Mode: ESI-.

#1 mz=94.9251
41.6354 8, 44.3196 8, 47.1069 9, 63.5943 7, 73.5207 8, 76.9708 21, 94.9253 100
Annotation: Likely inorganic or metal-containing ion. A better scan would help confirm this. tR 463 s. Energy setting: 77.

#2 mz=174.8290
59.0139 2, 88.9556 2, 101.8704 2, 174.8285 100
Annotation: Likely inorganic or metal-containing ion. A better scan would help confirm this. tR 461 s. Energy setting: 77.

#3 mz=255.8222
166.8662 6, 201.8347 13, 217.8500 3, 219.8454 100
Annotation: Likely inorganic or metal-containing ion. A better scan would help confirm this. tR 460 s. Energy setting: 77.

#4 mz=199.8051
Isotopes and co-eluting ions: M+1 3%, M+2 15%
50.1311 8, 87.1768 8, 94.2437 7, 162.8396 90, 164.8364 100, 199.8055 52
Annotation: Likely inorganic or metal-containing ion. A better scan would help confirm this. tR 461 s. Energy setting: 77.

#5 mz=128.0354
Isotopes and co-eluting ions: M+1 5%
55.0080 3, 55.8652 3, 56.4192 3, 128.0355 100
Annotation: Ion formula C5H6NO3-; adduct and structure open. A better scan would help confirm this. tR 459 s. Energy setting: 77.

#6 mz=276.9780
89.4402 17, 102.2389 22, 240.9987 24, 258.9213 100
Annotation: Likely inorganic or metal-containing ion. tR 458 s. Energy setting: 77.

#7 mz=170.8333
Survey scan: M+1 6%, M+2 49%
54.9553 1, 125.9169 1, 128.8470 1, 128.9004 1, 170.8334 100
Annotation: Likely inorganic or metal-containing ion. tR 463 s. Energy setting: 77.

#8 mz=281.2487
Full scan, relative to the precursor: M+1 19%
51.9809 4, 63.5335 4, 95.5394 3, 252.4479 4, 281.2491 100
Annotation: Ion formula C18H33O2-; adduct and structure open. A better scan would help confirm this. tR 460 s. Energy setting: 77.

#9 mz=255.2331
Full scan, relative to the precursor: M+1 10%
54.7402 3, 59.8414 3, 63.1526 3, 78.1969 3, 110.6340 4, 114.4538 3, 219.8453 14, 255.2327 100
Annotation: Ion formula C16H31O2-; adduct and structure open. A better scan would help confirm this. tR 458 s. Energy setting: 77.

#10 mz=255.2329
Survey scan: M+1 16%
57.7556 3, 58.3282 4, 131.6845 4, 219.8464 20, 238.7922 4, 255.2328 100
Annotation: Ion formula C16H31O2-; adduct and structure open. A better scan would help confirm this. tR 462 s. Energy setting: 77.

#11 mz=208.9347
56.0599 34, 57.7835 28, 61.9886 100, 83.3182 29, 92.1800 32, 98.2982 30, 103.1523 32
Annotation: Ion formula probably C5H3Cl2N2OS-. A better scan would help confirm this. Much of the strong signal is not assigned to this ion. tR 461 s. Energy setting: 77.

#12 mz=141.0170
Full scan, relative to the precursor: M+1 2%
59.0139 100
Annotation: Ion formula C4H6NaO4-; adduct and structure open. Another ion of the same compound would help confirm this. tR 461 s. Energy setting: 77.
Assigned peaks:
59.0139 = C2H3O2- (loss of C2H3NaO2)

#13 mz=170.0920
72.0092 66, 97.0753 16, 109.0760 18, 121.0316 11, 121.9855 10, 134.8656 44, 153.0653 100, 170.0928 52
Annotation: Mass differences fit NH3 to 153.0653. tR 459 s. Energy setting: 77.

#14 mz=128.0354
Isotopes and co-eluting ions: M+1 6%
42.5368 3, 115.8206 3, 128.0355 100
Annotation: Ion formula C5H6NO3-; adduct and structure open. A better scan would help confirm this. tR 462 s. Energy setting: 77.

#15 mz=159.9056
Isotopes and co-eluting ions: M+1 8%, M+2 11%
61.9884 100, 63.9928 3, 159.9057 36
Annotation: Likely inorganic or metal-containing ion. A better scan would help confirm this. tR 463 s. Energy setting: 77.

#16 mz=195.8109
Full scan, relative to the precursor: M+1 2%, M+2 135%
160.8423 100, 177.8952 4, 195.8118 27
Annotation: Likely inorganic or metal-containing ion. A better scan would help confirm this. tR 464 s. Energy setting: 77.

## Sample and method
Instrument: Thermo Orbitrap Exploris 240
Run type: pooled QC
Sample metadata: material: Bacterial cells
Project: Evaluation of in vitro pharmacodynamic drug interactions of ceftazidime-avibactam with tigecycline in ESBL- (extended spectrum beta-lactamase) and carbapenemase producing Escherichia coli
